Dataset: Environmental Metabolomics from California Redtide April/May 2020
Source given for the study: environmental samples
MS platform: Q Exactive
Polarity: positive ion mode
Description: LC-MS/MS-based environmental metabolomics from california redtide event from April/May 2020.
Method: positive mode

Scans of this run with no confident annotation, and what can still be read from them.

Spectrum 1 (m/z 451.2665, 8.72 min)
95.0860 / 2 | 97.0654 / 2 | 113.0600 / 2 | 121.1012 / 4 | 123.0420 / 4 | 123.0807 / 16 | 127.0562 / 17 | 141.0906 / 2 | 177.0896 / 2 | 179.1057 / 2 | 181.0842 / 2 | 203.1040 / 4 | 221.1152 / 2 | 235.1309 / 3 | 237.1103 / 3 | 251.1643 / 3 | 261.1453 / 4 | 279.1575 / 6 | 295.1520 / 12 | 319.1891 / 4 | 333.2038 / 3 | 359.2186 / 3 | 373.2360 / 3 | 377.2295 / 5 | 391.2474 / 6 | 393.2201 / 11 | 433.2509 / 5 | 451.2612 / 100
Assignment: Neutral losses: C2H4O2 to 391.2474. Low-mass fragments fit 113.0600 C6H9O2+, 97.0654 C6H9O+, 95.0860 C7H11+.

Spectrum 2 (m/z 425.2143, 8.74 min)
90.9770 / 43 | 95.0860 / 16 <C7H11+> | 97.0652 / 17 <C6H9O+> | 107.0859 / 9 <C8H11+> | 109.1017 / 15 <C8H13+> | 111.0808 / 16 <C7H11O+> | 121.0630 / 15 <C6H10NaO+> | 121.1012 / 20 | 123.0419 / 100 <C5H8NaO2+> | 123.0807 / 70 | 135.1173 / 10 <C10H15+> | 137.0573 / 36 <C6H10NaO2+> | 137.0966 / 11 | 139.0748 / 16 <C8H11O2+> | 153.0910 / 10 <C9H13O2+> | 165.0527 / 12 <C7H10NaO3+> | 179.1054 / 13 <C9H16NaO2+> | 181.0836 / 41 <C8H14NaO3+> | 195.1000 / 17 <C9H16NaO3+> | 220.9338 / 40 | 223.0943 / 9 <C10H16NaO4+> | 237.1107 / 16 <C11H18NaO4+> | 253.1410 / 9 <C12H22NaO4+> | 288.9206 / 25 | 293.1730 / 10 <C15H26NaO4+> | 295.1517 / 38 <C14H24NaO5+> | 337.1983 / 11 <C17H30NaO5+> | 365.2307 / 21
Assignment: Best ion formula, uncertain: C20H34NaO8+. Confidence 0.55.

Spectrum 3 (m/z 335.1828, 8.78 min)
93.0705 / 5 <C7H9+> | 95.0860 / 10 <C7H11+> | 97.0652 / 7 <C6H9O+> | 109.1013 / 14 <C8H13+> | 119.0860 / 8 <C9H11+> | 121.0650 / 9 <C8H9O+> | 121.1014 / 15 | 123.0417 / 13 <C5H8NaO2+> | 123.0805 / 44 | 123.1173 / 8 <C9H15+> | 125.0963 / 6 <C8H13O+> | 133.1016 / 6 <C10H13+> | 135.1171 / 6 <C10H15+> | 137.0964 / 17 | 139.0755 / 8 <C8H11O2+> | 139.1119 / 6 <C9H15O+> | 179.1064 / 41 <C11H15O2+> | 181.0837 / 20 <C8H14NaO3+> | 203.1045 / 6 <C11H16NaO2+> | 205.0831 / 9 <C10H14NaO3+> | 217.1207 / 7 <C12H18NaO2+> | 261.1464 / 7 <C14H22NaO3+> | 275.1620 / 12 <C15H24NaO3+> | 277.1416 / 7 <C14H22NaO4+> | 277.1788 / 10 <C15H26NaO3+> | 291.1934 / 6 <C16H28NaO3+> | 317.2087 / 7 | 335.1830 / 100 <C17H28NaO5+ (precursor)>
Assignment: C17H28NaO5+; most likely C17H28O5 as [M+Na]+. No structure assigned. Confidence 0.76.

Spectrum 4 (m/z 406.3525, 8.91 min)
79.0544 / 1 | 81.0704 / 1 | 84.0809 / 1 | 86.0967 / 1 | 88.0758 / 1 | 89.0601 / 1 | 95.0856 / 1 | 97.0653 / 2 | 99.0443 / 1 | 105.0698 / 1 | 106.0734 / 1 | 113.0596 / 1 | 114.0914 / 1 | 121.1011 / 1 | 123.0809 / 2 | 132.1021 / 4 <C6H14NO2+> | 146.1175 / 6 <C7H16NO2+> | 176.1278 / 1 | 190.1436 / 1 | 212.2370 / 2 | 238.2530 / 2 | 240.2679 / 1 | 256.2634 / 1 | 300.2896 / 52 <C18H38NO2+> | 334.1673 / 1 | 344.3156 / 25 <C20H42NO3+> | 406.3526 / 100 <C22H48NO5+ (precursor)>
Assignment: Tentatively CCCCCCCCCCCCN(CCOCCO)CCOCCOCCO or a related isomer (C22H47NO5, [M+H]+). Confidence 0.66.
Candidates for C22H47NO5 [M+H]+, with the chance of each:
- CCCCCCCCCCCCN(CCOCCO)CCOCCOCCO 0.66
- something else 0.34

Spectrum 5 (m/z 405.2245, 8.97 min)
97.0651 / 20 <C6H9O+> | 109.1013 / 22 <C8H13+> | 121.1012 / 21 | 123.0416 / 38 <C5H8NaO2+> | 123.0807 / 87 | 137.0962 / 19 | 159.1174 / 15 <C12H15+> | 179.1050 / 15 <C9H16NaO2+> | 181.0840 / 19 <C8H14NaO3+> | 193.0831 / 25 <C9H14NaO3+> | 203.1037 / 30 | 221.1146 / 18 <C11H18NaO3+> | 233.1143 / 28 <C12H18NaO3+> | 235.1309 / 35 <C12H20NaO3+> | 247.1311 / 18 <C13H20NaO3+> | 251.1256 / 21 <C12H20NaO4+> | 261.1451 / 30 | 293.1723 / 17 <C15H26NaO4+> | 300.2894 / 27 | 301.2929 / 100 | 319.1871 / 49 | 333.2038 / 20 <C18H30NaO4+> | 339.1542 / 81 | 345.3186 / 45 | 347.1819 / 38 | 347.2193 / 24 <C19H32NaO4+> | 349.1991 / 54 <C18H30NaO5+> | 389.2290 / 33
Assignment: Best ion formula, uncertain: C21H34NaO6+. Confidence 0.60.

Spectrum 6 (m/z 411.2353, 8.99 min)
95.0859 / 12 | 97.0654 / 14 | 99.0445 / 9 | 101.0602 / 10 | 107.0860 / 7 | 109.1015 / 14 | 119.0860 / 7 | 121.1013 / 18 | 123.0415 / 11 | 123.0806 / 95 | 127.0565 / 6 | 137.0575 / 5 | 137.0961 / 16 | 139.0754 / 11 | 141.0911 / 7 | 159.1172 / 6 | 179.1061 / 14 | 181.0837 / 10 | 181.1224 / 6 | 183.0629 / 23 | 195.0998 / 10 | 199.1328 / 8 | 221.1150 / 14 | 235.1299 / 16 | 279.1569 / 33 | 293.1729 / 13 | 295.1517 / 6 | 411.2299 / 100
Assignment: Low-mass fragments fit 159.1172 C12H15+, 141.0911 C8H13O2+, 119.0860 C9H11+, 109.1015 C8H13+, 107.0860 C8H11+, 101.0602 C5H9O2+, 99.0445 C5H7O2+, 97.0654 C6H9O+, 95.0859 C7H11+. Ranked ion formulas (unconfirmed): C20H36NaO7+ 0.23.

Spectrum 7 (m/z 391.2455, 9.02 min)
95.0860 / 1 | 97.0653 / 2 | 109.1013 / 2 | 111.0807 / 1 | 119.0857 / 1 | 121.1013 / 2 | 123.0419 / 2 | 123.0806 / 4 | 137.0963 / 1 | 149.0234 / 100 <C8H5O3+> | 167.0338 / 8 <C8H7O4+> | 193.0835 / 1 | 203.1036 / 1 | 253.1414 / 3 | 277.1416 / 1 | 303.2287 / 2 | 331.1893 / 2 | 333.2039 / 4 <C18H30NaO4+> | 373.2341 / 2 | 391.2457 / 52 <C21H36NaO5+ (precursor)>
Assignment: Best ion formula, uncertain: C21H36NaO5+. Confidence 0.72.

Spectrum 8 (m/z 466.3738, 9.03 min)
87.0447 / 1 <C4H7O2+> | 89.0603 / 4 | 100.0762 / 2 <C5H10NO+> | 109.0656 / 1 <C7H9O+> | 112.0761 / 2 <C6H10NO+> | 121.1010 / 1 | 123.0805 / 3 | 124.0841 / 1 | 126.0602 / 1 | 132.1020 / 4 <C6H14NO2+> | 133.0866 / 1 | 137.0957 / 1 | 148.0966 / 1 <C6H14NO3+> | 153.0918 / 1 <C9H13O2+> | 176.1283 / 3 <C8H18NO3+> | 194.9352 / 3 | 220.1548 / 2 <C10H22NO4+> | 226.2530 / 2 <C15H32N+> | 228.2310 / 1 | 235.1309 / 1 | 262.9229 / 5 | 286.2738 / 14 <C17H36NO2+> | 286.3029 / 1 | 300.2905 / 1 <C18H38NO2+> | 330.3004 / 11 <C19H40NO3+> | 374.3268 / 12 <C21H44NO4+> | 448.3649 / 2 <C24H50NO6+> | 466.3741 / 100 <C24H52NO7+ (precursor)>
Assignment: C24H52NO7+; most likely C24H52NO7 as [M]+. No structure assigned. Confidence 0.79.

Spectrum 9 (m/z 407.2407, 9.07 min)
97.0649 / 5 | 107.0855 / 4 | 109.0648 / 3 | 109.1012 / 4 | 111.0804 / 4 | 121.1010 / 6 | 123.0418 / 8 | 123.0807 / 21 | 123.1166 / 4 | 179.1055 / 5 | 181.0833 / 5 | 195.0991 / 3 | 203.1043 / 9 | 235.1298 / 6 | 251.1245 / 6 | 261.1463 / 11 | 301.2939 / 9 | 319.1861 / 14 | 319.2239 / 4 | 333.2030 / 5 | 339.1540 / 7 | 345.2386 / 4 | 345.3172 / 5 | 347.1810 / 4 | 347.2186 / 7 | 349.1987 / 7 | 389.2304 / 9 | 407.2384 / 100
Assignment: Neutral losses: H2O to 389.2304. Low-mass fragments fit 111.0804 C7H11O+, 109.1012 C8H13+, 109.0648 C7H9O+, 107.0855 C8H11+, 97.0649 C6H9O+.

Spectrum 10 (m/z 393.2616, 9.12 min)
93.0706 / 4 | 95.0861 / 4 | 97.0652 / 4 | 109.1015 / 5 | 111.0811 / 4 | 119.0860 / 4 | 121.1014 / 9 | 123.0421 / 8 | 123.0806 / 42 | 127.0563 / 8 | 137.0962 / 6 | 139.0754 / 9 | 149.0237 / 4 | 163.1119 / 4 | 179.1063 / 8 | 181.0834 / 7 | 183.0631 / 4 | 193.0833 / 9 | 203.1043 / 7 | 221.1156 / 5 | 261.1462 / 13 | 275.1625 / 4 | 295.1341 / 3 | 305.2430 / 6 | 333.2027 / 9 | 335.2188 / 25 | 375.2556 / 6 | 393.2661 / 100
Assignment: Low-mass fragments fit 163.1119 C11H15O+, 119.0860 C9H11+, 111.0811 C7H11O+, 109.1015 C8H13+, 97.0652 C6H9O+, 95.0861 C7H11+.

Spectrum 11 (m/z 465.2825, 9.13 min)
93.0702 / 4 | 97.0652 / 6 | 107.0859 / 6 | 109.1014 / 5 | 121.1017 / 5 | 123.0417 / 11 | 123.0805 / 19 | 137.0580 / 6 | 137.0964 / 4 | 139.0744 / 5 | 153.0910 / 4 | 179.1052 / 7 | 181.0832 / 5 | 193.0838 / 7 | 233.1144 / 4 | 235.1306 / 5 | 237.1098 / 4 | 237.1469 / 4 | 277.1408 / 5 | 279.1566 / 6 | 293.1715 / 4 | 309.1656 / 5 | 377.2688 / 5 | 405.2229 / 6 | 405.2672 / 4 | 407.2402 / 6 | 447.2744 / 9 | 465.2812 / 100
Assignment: Neutral losses: H2O to 447.2744. Low-mass fragments fit 109.1014 C8H13+, 107.0859 C8H11+, 97.0652 C6H9O+, 93.0702 C7H9+.

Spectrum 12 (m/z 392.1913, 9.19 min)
79.0549 / 5 <C6H7+> | 81.0705 / 25 <C6H9+> | 90.9775 / 4 | 91.0547 / 6 <C7H7+> | 93.0703 / 100 <C7H9+> | 95.0496 / 5 <C6H7O+> | 95.0861 / 7 <C7H11+> | 97.0653 / 5 <C6H9O+> | 99.0446 / 5 <C5H7O2+> | 99.0809 / 19 <C6H11O+> | 109.0653 / 4 | 109.1012 / 3 | 111.0809 / 25 <C7H11O+> | 113.0601 / 6 <C6H9O2+> | 121.1012 / 4 | 123.0807 / 9 | 139.0756 / 8 <C8H11O2+> | 145.0856 / 5 <C7H13O3+> | 149.0234 / 75 <C8H5O3+> | 150.0266 / 35 | 167.0346 / 6 <C8H7O4+> | 168.0370 / 5 | 173.0808 / 68 <C8H13O4+> | 185.0807 / 11 <C9H13O4+> | 255.1593 / 4 <C14H23O4+> | 304.2314 / 4 | 329.1586 / 24 | 374.2381 / 3
Assignment: Best ion formula, uncertain: C17H30NO9+. Confidence 0.59.

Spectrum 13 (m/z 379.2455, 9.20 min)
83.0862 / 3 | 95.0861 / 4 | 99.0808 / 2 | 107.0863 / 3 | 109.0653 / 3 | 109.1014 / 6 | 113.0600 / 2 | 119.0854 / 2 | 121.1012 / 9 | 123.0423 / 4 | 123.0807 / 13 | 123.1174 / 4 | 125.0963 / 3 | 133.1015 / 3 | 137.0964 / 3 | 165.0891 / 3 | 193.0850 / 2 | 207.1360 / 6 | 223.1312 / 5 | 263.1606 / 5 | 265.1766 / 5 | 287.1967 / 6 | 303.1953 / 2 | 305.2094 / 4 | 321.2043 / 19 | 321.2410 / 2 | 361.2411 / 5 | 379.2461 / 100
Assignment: Low-mass fragments fit 133.1015 C10H13+, 125.0963 C8H13O+, 123.1174 C9H15+, 119.0854 C9H11+, 113.0600 C6H9O2+, 109.1014 C8H13+, 109.0653 C7H9O+, 99.0808 C6H11O+, 95.0861 C7H11+.

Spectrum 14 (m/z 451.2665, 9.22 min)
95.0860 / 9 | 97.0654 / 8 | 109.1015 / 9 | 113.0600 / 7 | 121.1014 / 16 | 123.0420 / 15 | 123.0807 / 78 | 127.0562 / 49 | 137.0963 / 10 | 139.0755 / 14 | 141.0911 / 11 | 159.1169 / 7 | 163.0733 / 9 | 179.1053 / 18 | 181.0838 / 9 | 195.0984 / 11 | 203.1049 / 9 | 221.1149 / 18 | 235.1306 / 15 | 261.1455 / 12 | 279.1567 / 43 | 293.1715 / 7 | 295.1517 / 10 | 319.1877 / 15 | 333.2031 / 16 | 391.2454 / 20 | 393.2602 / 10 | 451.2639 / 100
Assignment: Neutral losses: C2H4O2 to 391.2454. Low-mass fragments fit 159.1169 C12H15+, 141.0911 C8H13O2+, 113.0600 C6H9O2+, 109.1015 C8H13+, 97.0654 C6H9O+, 95.0860 C7H11+.

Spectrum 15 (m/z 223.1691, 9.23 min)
81.0705 / 18 <C6H9+> | 83.0860 / 9 <C6H11+> | 85.0653 / 10 <C5H9O+> | 93.0704 / 9 <C7H9+> | 95.0861 / 16 <C7H11+> | 97.0651 / 10 <C6H9O+> | 99.0809 / 13 <C6H11O+> | 107.0860 / 46 <C8H11+> | 109.1015 / 43 <C8H13+> | 119.0858 / 55 <C9H11+> | 121.1013 / 40 | 123.0808 / 29 | 123.1171 / 24 <C9H15+> | 125.0962 / 15 <C8H13O+> | 127.1121 / 23 <C8H15O+> | 135.0806 / 9 <C9H11O+> | 145.1012 / 44 <C11H13+> | 147.1168 / 100 <C11H15+> | 149.0232 / 21 | 159.1172 / 9 <C12H15+> | 161.1325 / 18 <C12H17+> | 163.1114 / 19 <C11H15O+> | 163.1482 / 11 <C12H19+> | 165.1277 / 24 <C11H17O+> | 177.1640 / 16 <C13H21+> | 187.1479 / 56 <C14H19+> | 205.1581 / 28 <C14H21O+> | 223.1689 / 63 <C14H23O2+ (precursor)>
Assignment: C14H23O2+; most likely C14H22O2 as [M+H]+. No structure assigned. Confidence 0.81.

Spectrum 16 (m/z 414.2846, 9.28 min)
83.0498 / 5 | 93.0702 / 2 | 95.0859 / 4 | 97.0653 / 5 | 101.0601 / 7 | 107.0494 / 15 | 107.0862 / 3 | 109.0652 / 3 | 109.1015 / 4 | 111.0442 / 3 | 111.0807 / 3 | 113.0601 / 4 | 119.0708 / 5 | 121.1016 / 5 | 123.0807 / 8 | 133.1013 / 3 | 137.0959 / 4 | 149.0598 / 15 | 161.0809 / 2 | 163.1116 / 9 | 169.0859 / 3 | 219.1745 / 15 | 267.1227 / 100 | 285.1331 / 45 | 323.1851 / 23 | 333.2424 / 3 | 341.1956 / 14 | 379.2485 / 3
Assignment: The ion is C22H40NO6+. Some main peaks are unassigned, so the spectrum may be mixed.

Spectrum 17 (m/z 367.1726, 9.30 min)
95.0859 / 22 <C7H11+> | 97.0652 / 20 <C6H9O+> | 99.0810 / 10 <C6H11O+> | 107.0859 / 23 <C8H11+> | 109.0650 / 12 <C7H9O+> | 109.1015 / 26 <C8H13+> | 111.0810 / 18 <C7H11O+> | 113.0603 / 11 <C6H9O2+> | 121.0627 / 45 <C6H10NaO+> | 121.1015 / 35 | 123.0419 / 100 <C5H8NaO2+> | 123.0807 / 86 | 123.1170 / 21 <C9H15+> | 125.0961 / 13 <C8H13O+> | 137.0575 / 53 <C6H10NaO2+> | 137.0960 / 27 | 139.0758 / 10 <C8H11O2+> | 139.1115 / 13 <C9H15O+> | 147.1170 / 12 <C11H15+> | 153.0914 / 11 <C9H13O2+> | 163.1118 / 10 <C11H15O+> | 164.0812 / 13 | 165.0527 / 10 <C7H10NaO3+> | 179.0683 / 12 <C8H12NaO3+> | 211.1333 / 11 <C12H19O3+> | 237.1097 / 86 <C11H18NaO4+> | 309.2412 / 11 | 367.1758 / 15 <C17H28NaO7+ (precursor)>
Assignment: C17H28NaO7+; most likely C17H28O7 as [M+Na]+. No structure assigned. Confidence 0.73.

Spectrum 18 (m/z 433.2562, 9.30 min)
95.0859 / 2 <C7H11+> | 97.0654 / 2 <C6H9O+> | 99.0445 / 2 <C5H7O2+> | 107.0855 / 5 <C8H11+> | 109.0651 / 2 <C7H9O+> | 109.1015 / 3 <C8H13+> | 119.0858 / 25 <C9H11+> | 120.0893 / 11 | 121.1014 / 3 | 123.0805 / 9 | 133.0651 / 2 <C9H9O+> | 135.0806 / 8 <C9H11O+> | 136.0842 / 5 | 137.0962 / 2 | 151.0754 / 7 <C9H11O2+> | 165.0911 / 2 <C10H13O2+> | 189.1278 / 4 <C13H17O+> | 203.1045 / 5 <C11H16NaO2+> | 207.1375 / 5 <C13H19O2+> | 221.1535 / 4 <C14H21O2+> | 277.1412 / 3 <C14H22NaO4+> | 295.1510 / 10 | 297.1438 / 16 | 341.2087 / 3 <C20H30NaO3+> | 359.2185 / 3 | 375.2125 / 5 | 415.2469 / 3 <C23H36NaO5+> | 433.2563 / 100 <C23H38NaO6+ (precursor)>
Assignment: Best ion formula, uncertain: C23H38NaO6+. This ion alone may not settle the call. Confidence 0.76.

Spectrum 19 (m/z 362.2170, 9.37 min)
79.0550 / 12 <C6H7+> | 81.0705 / 9 <C6H9+> | 83.0861 / 10 <C6H11+> | 85.0290 / 6 <C4H5O2+> | 85.0653 / 23 <C5H9O+> | 91.0547 / 7 <C7H7+> | 93.0705 / 17 <C7H9+> | 95.0496 / 18 <C6H7O+> | 95.0861 / 20 <C7H11+> | 97.0653 / 100 <C6H9O+> | 99.0445 / 94 <C5H7O2+> | 101.0601 / 40 <C5H9O2+> | 107.0859 / 8 <C8H11+> | 109.1014 / 11 <C8H13+> | 111.0807 / 48 <C7H11O+> | 113.0600 / 44 <C6H9O2+> | 114.0679 / 5 | 115.0757 / 20 <C6H11O2+> | 121.1014 / 11 | 123.0807 / 35 | 125.0961 / 9 <C8H13O+> | 131.0702 / 14 <C6H11O3+> | 137.0962 / 10 | 139.0752 / 6 <C8H11O2+> | 141.0910 / 7 <C8H13O2+> | 157.0860 / 11 <C8H13O3+> | 175.0962 / 13 <C8H15O4+> | 300.2896 / 7
Assignment: C17H32NO7+; most likely C17H28O7 as [M+NH4]+. No structure assigned. Confidence 0.83.
